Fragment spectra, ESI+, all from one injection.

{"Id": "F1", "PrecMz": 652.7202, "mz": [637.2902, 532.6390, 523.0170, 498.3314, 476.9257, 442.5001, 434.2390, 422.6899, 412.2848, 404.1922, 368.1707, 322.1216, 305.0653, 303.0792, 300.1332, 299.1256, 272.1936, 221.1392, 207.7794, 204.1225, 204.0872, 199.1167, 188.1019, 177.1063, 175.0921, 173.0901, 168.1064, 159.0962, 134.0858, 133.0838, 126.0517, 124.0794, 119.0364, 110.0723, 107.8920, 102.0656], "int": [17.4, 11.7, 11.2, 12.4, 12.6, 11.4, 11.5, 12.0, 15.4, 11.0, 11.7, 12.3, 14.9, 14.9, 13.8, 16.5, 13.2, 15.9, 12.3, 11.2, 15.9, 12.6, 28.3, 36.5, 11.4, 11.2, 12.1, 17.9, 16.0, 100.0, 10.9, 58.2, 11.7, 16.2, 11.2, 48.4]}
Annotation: By mass alone: 102.0656 C3H8N3O+. Eluted at 5.9 min.

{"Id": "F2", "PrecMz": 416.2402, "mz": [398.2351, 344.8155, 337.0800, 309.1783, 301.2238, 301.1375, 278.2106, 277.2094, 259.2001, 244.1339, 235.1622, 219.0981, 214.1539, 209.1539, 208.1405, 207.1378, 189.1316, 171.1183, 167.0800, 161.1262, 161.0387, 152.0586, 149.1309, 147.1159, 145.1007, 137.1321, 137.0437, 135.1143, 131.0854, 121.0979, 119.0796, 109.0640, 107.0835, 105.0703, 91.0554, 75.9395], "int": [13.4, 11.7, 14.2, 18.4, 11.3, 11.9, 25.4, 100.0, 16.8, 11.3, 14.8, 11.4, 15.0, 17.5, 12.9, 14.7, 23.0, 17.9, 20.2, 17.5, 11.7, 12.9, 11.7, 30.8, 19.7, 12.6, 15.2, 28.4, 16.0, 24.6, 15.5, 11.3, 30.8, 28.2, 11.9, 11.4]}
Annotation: Tentative composition C22H35NNaO5+. Eluted at 5.9 min.

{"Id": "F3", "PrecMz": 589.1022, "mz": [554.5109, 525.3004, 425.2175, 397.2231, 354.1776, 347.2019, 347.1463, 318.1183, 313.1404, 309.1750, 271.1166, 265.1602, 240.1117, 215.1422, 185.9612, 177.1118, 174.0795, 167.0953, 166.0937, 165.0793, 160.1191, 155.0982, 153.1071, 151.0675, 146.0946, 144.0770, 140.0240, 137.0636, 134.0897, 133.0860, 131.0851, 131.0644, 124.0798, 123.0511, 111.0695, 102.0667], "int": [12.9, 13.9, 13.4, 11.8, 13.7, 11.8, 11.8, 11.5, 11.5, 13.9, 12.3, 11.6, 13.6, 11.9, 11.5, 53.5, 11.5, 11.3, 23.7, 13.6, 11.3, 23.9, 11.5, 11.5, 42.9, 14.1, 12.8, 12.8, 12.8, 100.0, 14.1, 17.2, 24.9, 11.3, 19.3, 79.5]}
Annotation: By mass alone: 133.0860 C6H13O3+, 131.0851 C10H11+. Eluted at 6.1 min.

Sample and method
Organisms in the study include: Homo sapiens, Rattus norvegicus
Instrument: maXis
Preparation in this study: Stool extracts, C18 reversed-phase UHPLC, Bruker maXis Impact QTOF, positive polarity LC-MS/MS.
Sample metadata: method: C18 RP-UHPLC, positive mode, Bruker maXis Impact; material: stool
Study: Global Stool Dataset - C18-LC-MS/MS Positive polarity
Keywords: Stool
